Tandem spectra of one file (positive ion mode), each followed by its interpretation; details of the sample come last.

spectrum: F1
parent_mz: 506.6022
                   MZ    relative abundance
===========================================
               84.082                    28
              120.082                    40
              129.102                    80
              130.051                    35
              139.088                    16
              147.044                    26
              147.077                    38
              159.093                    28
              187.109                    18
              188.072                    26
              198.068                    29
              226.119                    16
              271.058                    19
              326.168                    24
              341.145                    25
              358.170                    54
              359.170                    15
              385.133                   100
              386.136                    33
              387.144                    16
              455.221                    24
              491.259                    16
Low-mass fragments fit 130.051 C5H8NO3+, 129.102 C6H13N2O+. Retention time: 3.8 min.

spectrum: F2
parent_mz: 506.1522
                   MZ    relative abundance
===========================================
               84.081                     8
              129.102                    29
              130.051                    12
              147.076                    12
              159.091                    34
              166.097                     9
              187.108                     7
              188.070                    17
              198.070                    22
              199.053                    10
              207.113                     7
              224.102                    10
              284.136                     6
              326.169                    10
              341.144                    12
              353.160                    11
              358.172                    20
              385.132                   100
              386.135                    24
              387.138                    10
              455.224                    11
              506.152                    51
Low-mass fragments fit 166.097 C8H12N3O+, 159.091 C10H11N2+, 147.076 C5H11N2O3+, 129.102 C6H13N2O+, 84.081 C5H10N+. Retention time: 3.7 min.

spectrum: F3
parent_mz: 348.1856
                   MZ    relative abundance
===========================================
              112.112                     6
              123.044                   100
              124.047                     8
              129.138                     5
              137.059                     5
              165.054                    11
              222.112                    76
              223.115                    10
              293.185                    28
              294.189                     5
Low-mass fragments fit 123.044 C7H7O2+, 112.112 C7H14N+. Retention time: 3.7 min.

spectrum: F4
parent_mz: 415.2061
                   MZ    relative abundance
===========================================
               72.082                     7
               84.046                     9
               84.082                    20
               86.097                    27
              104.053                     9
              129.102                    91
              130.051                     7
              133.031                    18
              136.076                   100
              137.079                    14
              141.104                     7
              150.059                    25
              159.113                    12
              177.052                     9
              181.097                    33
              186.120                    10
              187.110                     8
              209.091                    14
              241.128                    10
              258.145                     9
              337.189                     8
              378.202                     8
Low-mass fragments fit 159.113 C7H15N2O2+, 136.076 C8H10NO+, 129.102 C6H13N2O+. Retention time: 3.5 min.

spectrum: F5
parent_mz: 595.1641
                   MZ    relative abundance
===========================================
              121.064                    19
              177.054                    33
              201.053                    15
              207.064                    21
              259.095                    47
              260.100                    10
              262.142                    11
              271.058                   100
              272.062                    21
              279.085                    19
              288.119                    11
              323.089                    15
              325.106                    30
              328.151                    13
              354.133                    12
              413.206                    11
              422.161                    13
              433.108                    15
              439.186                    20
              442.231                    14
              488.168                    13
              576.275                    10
Losses from the precursor: C12H20O10 to 271.058. Retention time: 3.8 min.

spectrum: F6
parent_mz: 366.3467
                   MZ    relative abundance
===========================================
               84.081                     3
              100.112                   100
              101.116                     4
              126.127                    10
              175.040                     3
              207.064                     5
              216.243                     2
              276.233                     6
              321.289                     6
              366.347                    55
Low-mass fragments fit 126.127 C8H16N+, 100.112 C6H14N+. Retention time: 3.8 min.

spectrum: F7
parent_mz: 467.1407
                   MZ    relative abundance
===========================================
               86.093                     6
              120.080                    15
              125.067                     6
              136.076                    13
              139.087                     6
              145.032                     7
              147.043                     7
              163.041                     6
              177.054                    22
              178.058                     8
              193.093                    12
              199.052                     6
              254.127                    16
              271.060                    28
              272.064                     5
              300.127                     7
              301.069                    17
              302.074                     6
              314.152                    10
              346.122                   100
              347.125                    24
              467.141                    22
Low-mass fragments fit 139.087 C7H11N2O+, 136.076 C8H10NO+. Retention time: 3.7 min.

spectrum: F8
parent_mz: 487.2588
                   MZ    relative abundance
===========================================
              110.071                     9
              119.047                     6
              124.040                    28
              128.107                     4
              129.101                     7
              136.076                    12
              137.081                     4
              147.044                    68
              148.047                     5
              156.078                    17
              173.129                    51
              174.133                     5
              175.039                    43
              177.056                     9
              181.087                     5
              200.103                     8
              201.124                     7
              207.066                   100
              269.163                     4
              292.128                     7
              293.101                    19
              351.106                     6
Low-mass fragments fit 173.129 C8H17N2O2+, 136.076 C8H10NO+, 124.040 C6H6NO2+. Retention time: 3.4 min.

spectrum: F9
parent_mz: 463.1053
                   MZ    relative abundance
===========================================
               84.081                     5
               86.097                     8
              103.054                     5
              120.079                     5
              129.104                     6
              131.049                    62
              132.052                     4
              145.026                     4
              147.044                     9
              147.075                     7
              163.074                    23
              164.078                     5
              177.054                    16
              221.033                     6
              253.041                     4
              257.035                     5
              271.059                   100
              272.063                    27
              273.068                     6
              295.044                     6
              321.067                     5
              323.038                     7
Low-mass fragments fit 86.097 C5H12N+. Retention time: 3.8 min.

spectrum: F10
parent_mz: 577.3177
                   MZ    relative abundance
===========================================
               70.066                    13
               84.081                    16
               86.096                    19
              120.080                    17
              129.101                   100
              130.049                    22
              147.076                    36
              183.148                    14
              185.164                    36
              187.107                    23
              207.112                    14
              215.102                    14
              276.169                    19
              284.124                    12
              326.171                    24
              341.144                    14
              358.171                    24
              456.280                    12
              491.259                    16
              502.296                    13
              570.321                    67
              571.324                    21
Low-mass fragments fit 120.080 C8H10N+, 86.096 C5H12N+, 84.081 C5H10N+. Retention time: 3.9 min.

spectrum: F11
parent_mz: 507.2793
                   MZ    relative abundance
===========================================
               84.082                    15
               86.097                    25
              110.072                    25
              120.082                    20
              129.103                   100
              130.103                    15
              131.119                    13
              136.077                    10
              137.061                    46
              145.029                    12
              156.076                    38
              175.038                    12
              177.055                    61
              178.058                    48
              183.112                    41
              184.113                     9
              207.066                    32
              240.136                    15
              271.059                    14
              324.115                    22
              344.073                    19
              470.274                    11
Low-mass fragments fit 129.103 C6H13N2O+, 86.097 C5H12N+. Retention time: 3.6 min.

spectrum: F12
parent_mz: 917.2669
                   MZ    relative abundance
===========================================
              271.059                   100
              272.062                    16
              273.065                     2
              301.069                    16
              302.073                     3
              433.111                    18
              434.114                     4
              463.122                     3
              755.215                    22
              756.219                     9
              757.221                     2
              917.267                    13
Ion formula probably C43H49O22+. Retention time: 3.8 min.

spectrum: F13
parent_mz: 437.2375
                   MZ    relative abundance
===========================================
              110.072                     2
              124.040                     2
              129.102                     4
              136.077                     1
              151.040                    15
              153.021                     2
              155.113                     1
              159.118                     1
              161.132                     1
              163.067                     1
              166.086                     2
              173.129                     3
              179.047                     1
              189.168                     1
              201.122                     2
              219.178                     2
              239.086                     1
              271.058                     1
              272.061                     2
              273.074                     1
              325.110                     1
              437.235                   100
Low-mass fragments fit 129.102 C6H13N2O+, 124.040 C6H6NO2+. Retention time: 3.5 min.

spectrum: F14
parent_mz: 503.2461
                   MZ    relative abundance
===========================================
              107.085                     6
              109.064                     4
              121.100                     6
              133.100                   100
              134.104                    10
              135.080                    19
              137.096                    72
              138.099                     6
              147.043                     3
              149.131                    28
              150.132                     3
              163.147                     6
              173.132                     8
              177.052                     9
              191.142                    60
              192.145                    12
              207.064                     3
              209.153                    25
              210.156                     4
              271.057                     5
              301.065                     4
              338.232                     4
Low-mass fragments fit 173.132 C13H17+, 135.080 C9H11O+, 107.085 C8H11+. Retention time: 3.9 min.

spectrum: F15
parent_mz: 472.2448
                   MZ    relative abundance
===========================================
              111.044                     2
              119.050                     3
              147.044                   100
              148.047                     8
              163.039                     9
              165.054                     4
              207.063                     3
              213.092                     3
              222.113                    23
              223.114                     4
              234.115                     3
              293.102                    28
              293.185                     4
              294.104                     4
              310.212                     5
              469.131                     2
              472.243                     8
[M+H]+ of C25H33N3O6; best candidate, uncertain: O=C(C=Cc1ccc(O)c(O)c1)NCCCCNCCCNC(=O)CCc1ccc(O)c(O)c1. (p = 0.58). Retention time: 3.4 min.
Assigned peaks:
- 472.243 C25H34N3O6+ precursor
- 310.212 C16H28N3O3+
- 293.185 C16H25N2O3+
- 293.102 C15H17O6+
- 222.113 C12H16NO3+
- 163.039 C9H7O3+
- 147.044 C9H7O2+
Chance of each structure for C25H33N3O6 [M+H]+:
- O=C(C=Cc1ccc(O)c(O)c1)NCCCCNCCCNC(=O)CCc1ccc(O)c(O)c1 (58%)
- not listed (42%)

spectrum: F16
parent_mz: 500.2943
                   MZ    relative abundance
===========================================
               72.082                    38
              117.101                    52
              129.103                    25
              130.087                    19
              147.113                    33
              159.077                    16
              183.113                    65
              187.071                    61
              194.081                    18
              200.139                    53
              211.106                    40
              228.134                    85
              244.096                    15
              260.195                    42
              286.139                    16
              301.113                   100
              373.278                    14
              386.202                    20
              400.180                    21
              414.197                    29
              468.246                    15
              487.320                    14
Low-mass fragments fit 147.113 C6H15N2O2+, 130.087 C6H12NO2+. Retention time: 3.7 min.

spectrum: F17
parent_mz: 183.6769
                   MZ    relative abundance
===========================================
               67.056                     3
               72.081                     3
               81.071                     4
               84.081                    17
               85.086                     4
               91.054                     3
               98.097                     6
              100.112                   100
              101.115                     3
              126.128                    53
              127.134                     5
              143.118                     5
Unknown. Retention time: 3.8 min.

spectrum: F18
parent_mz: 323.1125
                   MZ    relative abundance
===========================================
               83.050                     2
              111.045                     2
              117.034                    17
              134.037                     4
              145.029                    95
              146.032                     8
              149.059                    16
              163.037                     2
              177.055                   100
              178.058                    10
Tentatively COc1cc(C=CC(=O)OC2C(C)OC(O)C(O)C2O)ccc1O or a related isomer (C16H20O8, [M+H-H2O]+). Likely class: Cinnamic acids and derivatives. (p = 0.52). Retention time: 3.6 min.
Assigned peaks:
- 177.055 C10H9O3+
- 149.059 C9H9O2+
- 145.029 C9H5O2+
- 117.034 C8H5O+
Chance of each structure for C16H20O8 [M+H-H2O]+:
- COc1cc(C=CC(=O)OC2C(C)OC(O)C(O)C2O)ccc1O (31%)
- COc1cc(C=CC(=O)OC2C(O)C(C)OC(O)C2O)ccc1O (6%)
- COc1cc(C=CC(=O)OC2C(O)OC(C)C(O)C2O)ccc1O (6%)
- not listed (57%)

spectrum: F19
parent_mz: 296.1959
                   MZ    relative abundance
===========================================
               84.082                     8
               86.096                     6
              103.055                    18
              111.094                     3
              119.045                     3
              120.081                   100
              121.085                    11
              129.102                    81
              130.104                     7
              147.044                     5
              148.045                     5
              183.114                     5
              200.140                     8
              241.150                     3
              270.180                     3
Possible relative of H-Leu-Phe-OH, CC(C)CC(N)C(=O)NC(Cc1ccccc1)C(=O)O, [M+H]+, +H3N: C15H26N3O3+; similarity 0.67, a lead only. Ranked ion formulas (unconfirmed): C15H26N3O3+ (score 0.46, explains 65%). Low-mass fragments fit 129.102 C6H13N2O+, 120.081 C8H10N+, 103.055 C8H7+. Retention time: 3.8 min.

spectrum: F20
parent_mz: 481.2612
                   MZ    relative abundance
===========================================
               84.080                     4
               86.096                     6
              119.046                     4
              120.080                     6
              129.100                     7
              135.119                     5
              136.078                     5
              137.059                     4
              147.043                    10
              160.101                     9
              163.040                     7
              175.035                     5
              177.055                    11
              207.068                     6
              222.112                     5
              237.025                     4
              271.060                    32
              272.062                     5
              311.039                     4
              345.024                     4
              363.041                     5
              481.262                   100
Low-mass fragments fit 120.080 C8H10N+, 86.096 C5H12N+. Retention time: 3.7 min.

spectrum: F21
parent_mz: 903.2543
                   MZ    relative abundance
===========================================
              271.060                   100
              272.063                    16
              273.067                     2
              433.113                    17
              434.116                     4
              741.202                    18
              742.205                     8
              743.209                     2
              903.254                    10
C42H47O22+; most likely C42H47O22 as [M]+. No structure assigned. (p = 0.92). Retention time: 3.6 min.
Assigned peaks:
- 903.254 C42H47O22+ precursor
- 741.202 C36H37O17+
- 433.113 C21H21O10+
- 271.060 C15H11O5+
Chance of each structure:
- O=C(C=Cc1ccc(O)cc1)OCC1OC(Oc2cc3c(OC4OC(CO)C(O)C(O)C4O)cc(=O)cc-3oc2-c2ccc(O)cc2)C(OC2OC(CO)C(O)C(O)C2O)C(O)C1O as [M+H]+ (5%)
- O=C(C=Cc1ccc(O)cc1)OCC1OC(OC2C(Oc3cc4c(OC5OC(CO)C(O)C(O)C5O)cc(O)cc4[o+]c3-c3ccc(O)cc3)OC(CO)C(O)C2O)C(O)C(O)C1O as [M]+ (5%)
- not listed (90%)

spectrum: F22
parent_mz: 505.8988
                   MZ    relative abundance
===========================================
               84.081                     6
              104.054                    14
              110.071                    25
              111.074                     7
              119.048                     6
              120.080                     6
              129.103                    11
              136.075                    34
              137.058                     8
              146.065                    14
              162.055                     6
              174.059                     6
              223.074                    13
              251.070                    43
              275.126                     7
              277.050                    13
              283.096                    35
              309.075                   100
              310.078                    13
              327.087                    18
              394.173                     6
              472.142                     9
Low-mass fragments fit 129.103 C6H13N2O+, 120.080 C8H10N+, 110.071 C5H8N3+, 84.081 C5H10N+. Retention time: 3.4 min.

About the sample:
Source given for the study: food metagenome
Acquired on: maXis
Preparation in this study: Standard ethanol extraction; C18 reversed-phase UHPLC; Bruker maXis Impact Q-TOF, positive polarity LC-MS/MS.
Extract: ethanol
Method: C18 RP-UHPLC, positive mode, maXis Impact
Data set: GFOP - Food - Plate12 fruit vegetable
